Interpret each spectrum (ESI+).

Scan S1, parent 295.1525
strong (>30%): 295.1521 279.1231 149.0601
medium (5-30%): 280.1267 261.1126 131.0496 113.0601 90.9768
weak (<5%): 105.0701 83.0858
The ion is C14H24NaO5+. Another ion of the same compound would help confirm this. tR 210 s.

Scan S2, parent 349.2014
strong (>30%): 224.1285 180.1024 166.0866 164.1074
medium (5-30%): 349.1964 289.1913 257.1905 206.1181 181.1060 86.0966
Ion formula probably C20H29O5+. A better scan would help confirm this. Some main peaks are unassigned, so the spectrum may be mixed. tR 211 s.

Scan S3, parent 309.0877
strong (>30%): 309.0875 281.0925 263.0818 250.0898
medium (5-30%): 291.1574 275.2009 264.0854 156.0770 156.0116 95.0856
The ion is C17H13N2O4+. A better scan would help confirm this. tR 209 s.

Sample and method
Organism: Homo sapiens
Mass spectrometer: Q Exactive
Preparation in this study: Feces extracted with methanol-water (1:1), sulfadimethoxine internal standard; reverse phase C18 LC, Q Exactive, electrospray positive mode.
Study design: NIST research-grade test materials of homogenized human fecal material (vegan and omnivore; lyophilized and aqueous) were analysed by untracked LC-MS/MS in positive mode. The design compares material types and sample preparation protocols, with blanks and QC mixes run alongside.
Extract: methanol-water (1:1)
Material form: aqueous
Treatment: vegan diet
Method: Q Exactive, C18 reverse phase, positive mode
Material: feces
Project: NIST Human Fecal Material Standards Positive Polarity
